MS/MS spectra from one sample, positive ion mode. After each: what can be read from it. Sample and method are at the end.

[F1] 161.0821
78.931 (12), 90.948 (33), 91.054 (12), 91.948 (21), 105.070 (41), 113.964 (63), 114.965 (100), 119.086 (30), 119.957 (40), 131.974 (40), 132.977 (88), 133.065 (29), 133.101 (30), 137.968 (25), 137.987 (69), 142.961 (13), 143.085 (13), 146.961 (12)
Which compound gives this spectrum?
Tentative composition C8H9N4+. A better scan would help confirm this. Much of the strong signal is not assigned to this ion. Elutes at 30 s.

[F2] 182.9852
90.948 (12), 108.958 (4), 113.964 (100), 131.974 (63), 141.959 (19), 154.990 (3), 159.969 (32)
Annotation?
Reads as inorganic or metal-containing ion. Elutes at 32 s.

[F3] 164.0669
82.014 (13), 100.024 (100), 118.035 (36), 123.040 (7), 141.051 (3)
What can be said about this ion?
Reads as magnesium adduct ion (MgC6H10N3O+). Elutes at 35 s.

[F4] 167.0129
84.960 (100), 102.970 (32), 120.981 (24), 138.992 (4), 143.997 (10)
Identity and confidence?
Reads as inorganic or metal-containing ion. Elutes at 39 s.

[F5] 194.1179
102.022 (2), 107.049 (3, C7H7O+ (C4H9NO lost)), 130.017 (13), 135.044 (49, C8H7O2+ (C3H9N lost)), 148.027 (3), 170.973 (2), 194.118 (100, C11H16NO2+ (precursor))
What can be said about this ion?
Tentative composition C11H16NO2+. Elutes at 42 s.
Structure candidates for C11H16NO2 [M]+, most likely first: (4-carboxyphenyl)methyl-trimethylazanium, C[N+](C)(C)Cc1ccc(C(=O)O)cc1: 26% | other: 74%

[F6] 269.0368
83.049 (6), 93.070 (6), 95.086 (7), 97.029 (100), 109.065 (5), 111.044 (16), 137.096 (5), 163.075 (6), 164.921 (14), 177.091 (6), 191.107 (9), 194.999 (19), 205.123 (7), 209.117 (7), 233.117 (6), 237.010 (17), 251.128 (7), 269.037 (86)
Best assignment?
Losses from the precursor: CH4O to 237.010. Ranked ion formulas (unconfirmed): C16H10ClO2+ (50% of fragment height). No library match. Elutes at 44 s.

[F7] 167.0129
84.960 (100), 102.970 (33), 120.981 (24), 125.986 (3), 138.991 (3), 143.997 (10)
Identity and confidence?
Reads as inorganic or metal-containing ion. Elutes at 45 s.

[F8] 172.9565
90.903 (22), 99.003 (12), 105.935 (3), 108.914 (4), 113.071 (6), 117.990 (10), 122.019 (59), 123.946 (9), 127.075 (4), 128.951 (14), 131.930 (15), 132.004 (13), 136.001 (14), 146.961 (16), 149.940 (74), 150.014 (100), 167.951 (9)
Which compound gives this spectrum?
Reads as inorganic or metal-containing ion. Elutes at 45 s.

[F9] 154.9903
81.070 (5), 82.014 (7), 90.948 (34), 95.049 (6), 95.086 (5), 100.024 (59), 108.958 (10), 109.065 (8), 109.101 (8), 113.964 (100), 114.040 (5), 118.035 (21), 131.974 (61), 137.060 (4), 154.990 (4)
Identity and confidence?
Reads as iron adduct ion (FeC4H7N2O+). Elutes at 45 s.

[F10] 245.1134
137.071 (2, C7H9N2O+), 150.079 (1), 151.087 (1, C8H11N2O+ (C2H6O4 lost)), 163.087 (1), 170.081 (1, C8H12NO3+ (C2H5NO2 lost)), 180.982 (1), 184.084 (1), 186.100 (21), 197.092 (1, C9H13N2O3+ (CH4O2 lost)), 198.993 (1), 199.108 (2, C9H15N2O3+ (CH2O2 lost)), 209.092 (4, C10H13N2O3+ (2 H2O lost)), 227.103 (1, C10H15N2O4+ (H2O lost)), 230.090 (14, C9H14N2O5+•), 245.113 (100, C10H17N2O5+ (precursor))
What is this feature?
Likely Palythine, COC1=C(NCC(=O)O)CC(O)(CO)CC1=N (C10H16N2O5, [M+H]+). Class: Carboxylic acids and derivatives. Elutes at 46 s.
Structure candidates for C10H16N2O5 [M+H]+, most likely first: Palythine, COC1=C(NCC(=O)O)CC(O)(CO)CC1=N: 79% | other: 21%

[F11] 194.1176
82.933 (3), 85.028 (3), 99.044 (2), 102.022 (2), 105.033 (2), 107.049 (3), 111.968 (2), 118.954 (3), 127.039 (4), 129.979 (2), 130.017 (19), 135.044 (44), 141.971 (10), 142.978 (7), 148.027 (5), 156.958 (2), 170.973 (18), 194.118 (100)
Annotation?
Ion formula C11H16NO2+; adduct and structure open. Elutes at 47 s.

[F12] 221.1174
100.024 (32), 105.070 (10, C8H9+), 118.035 (11), 119.086 (15, C9H11+), 133.101 (16, C10H13+ (C3H4O3 lost)), 137.060 (19, C8H9O2+ (C5H8O lost)), 147.080 (9, C10H11O+ (C3H6O2 lost)), 161.096 (78, C11H13O+ (C2H4O2 lost)), 165.055 (43, C9H9O3+ (C4H8 lost)), 175.075 (11, C11H11O2+ (C2H6O lost)), 175.112 (37, C12H15O+ (CH2O2 lost)), 179.107 (43, C11H15O2+ (C2H2O lost)), 179.981 (55), 193.122 (10, C12H17O2+ (CO lost)), 197.992 (79), 203.069 (9), 203.107 (28, C13H15O2+ (H2O lost)), 221.117 (100, C13H17O3+ (precursor))
Annotation?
Tentative composition C13H17O3+. Elutes at 49 s.

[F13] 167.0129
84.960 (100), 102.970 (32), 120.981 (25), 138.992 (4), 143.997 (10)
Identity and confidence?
Reads as inorganic or metal-containing ion. Elutes at 50 s.

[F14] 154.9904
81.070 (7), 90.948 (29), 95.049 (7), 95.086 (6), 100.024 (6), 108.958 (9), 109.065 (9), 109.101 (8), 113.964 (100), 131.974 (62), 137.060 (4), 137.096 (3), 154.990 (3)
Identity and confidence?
Reads as iron adduct ion (FeC4H7N2O+). Elutes at 51 s.

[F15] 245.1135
99.044 (2, C5H7O2+), 107.085 (1, C8H11+), 111.044 (2, C6H7O2+), 116.071 (1, C5H10NO2+), 137.071 (2, C7H9N2O+), 138.055 (2, C7H8NO2+), 150.079 (1), 151.087 (1, C8H11N2O+ (C2H6O4 lost)), 185.094 (2), 185.132 (1), 186.100 (18), 199.111 (3), 199.148 (1), 203.104 (1, C8H15N2O4+ (C2H2O lost)), 209.092 (4, C10H13N2O3+ (2 H2O lost)), 227.104 (3), 230.090 (13, C9H14N2O5+•), 245.114 (100, C10H17N2O5+ (precursor))
What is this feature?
Likely Palythine, COC1=C(NCC(=O)O)CC(O)(CO)CC1=N (C10H16N2O5, [M+H]+). Class: Carboxylic acids and derivatives. Elutes at 52 s.
Structure candidates for C10H16N2O5 [M+H]+, most likely first: Palythine, COC1=C(NCC(=O)O)CC(O)(CO)CC1=N: 74% | other: 26%

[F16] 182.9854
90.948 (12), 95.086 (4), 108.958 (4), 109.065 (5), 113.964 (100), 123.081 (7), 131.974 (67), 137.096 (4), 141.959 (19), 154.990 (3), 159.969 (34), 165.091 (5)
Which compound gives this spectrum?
Reads as iron adduct ion (FeC5H7N2O2+). A better scan would help confirm this. Elutes at 52 s.

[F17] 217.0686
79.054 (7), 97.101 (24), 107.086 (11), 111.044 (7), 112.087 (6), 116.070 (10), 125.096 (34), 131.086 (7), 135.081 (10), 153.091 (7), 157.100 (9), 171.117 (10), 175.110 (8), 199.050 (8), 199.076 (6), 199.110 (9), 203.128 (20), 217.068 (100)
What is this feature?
Tentative composition C7H14NaO6+. A better scan would help confirm this. Elutes at 53 s.

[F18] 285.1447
97.028 (2, C5H5O2+), 138.055 (1, C7H8NO2+), 138.091 (1, C8H12NO+), 195.114 (1, C10H15N2O2+ (C3H6O3 lost)), 197.092 (11, C9H13N2O3+ (C4H8O2 lost)), 223.109 (1), 224.116 (5, C11H16N2O3+•), 225.124 (6, C11H17N2O3+ (C2H4O2 lost)), 226.132 (3, C11H18N2O3+•), 239.103 (9, C11H15N2O4+ (C2H6O lost)), 239.139 (6, C12H19N2O3+ (CH2O2 lost)), 241.082 (1, C10H13N2O5+ (C3H8 lost)), 252.111 (8, C12H16N2O4+•), 253.119 (2, C12H17N2O4+ (CH4O lost)), 267.098 (1), 267.136 (2), 270.121 (13, C12H18N2O5+•), 285.145 (100, C13H21N2O5+ (precursor))
What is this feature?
Likely Palythene, CC=CNC1=C(OC)C(=NCC(=O)O)CC(O)(CO)C1 (C13H20N2O5, [M+H]+). Elutes at 55 s.
Structure candidates for C13H20N2O5 [M+H]+, most likely first: Palythene, CC=CNC1=C(OC)C(=NCC(=O)O)CC(O)(CO)C1: 76% | other: 24%

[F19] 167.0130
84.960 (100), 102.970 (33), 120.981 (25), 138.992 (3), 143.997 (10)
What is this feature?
Reads as inorganic or metal-containing ion. Elutes at 56 s.

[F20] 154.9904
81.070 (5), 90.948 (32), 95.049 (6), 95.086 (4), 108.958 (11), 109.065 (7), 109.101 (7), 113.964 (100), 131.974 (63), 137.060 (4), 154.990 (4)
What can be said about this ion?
Reads as iron adduct ion (FeC4H7N2O+). Elutes at 56 s.

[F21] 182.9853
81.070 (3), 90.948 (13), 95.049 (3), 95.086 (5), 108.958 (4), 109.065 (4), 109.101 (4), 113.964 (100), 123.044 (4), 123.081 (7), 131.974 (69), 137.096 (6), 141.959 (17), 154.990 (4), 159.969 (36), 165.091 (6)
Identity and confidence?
Reads as iron adduct ion (FeC5H7N2O2+). A better scan would help confirm this. Elutes at 58 s.

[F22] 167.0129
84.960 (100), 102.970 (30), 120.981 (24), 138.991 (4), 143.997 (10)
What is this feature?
Reads as inorganic or metal-containing ion. Elutes at 62 s.

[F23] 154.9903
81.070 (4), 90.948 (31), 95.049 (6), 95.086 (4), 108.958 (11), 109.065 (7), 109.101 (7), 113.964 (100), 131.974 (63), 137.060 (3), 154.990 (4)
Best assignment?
Reads as iron adduct ion (FeC4H7N2O+). Elutes at 62 s.

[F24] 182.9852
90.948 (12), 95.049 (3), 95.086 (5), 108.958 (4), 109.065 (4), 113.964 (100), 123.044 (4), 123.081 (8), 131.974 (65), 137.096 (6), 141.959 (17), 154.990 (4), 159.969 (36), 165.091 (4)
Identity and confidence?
Reads as inorganic or metal-containing ion. A better scan would help confirm this. Elutes at 63 s.

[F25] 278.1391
95.049 (1, C6H7O+), 136.076 (1, C8H10NO+), 161.097 (1, C11H13O+), 188.107 (1, C12H14NO+ (C3H6O3 lost)), 197.080 (1, C10H13O4+ (C5H7N lost)), 216.139 (2, C14H18NO+ (CH2O3 lost)), 218.118 (1, C13H16NO2+ (C2H4O2 lost)), 219.077 (1), 232.098 (1, C13H14NO3+ (C2H6O lost)), 232.134 (2, C14H18NO2+ (CH2O2 lost)), 233.130 (1), 236.173 (5), 237.113 (1, C13H17O4+ (C2H3N lost)), 260.096 (2), 260.104 (2, C15H16O4+•), 260.128 (4, C15H18NO3+ (H2O lost)), 261.126 (1), 278.140 (100, C15H20NO4+ (precursor))
What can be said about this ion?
C15H20NO4+; most likely C15H19NO4 as [M+H]+. No structure assigned. Elutes at 67 s.

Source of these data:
Source given for the study: environmental samples
Acquired on: Q Exactive
Study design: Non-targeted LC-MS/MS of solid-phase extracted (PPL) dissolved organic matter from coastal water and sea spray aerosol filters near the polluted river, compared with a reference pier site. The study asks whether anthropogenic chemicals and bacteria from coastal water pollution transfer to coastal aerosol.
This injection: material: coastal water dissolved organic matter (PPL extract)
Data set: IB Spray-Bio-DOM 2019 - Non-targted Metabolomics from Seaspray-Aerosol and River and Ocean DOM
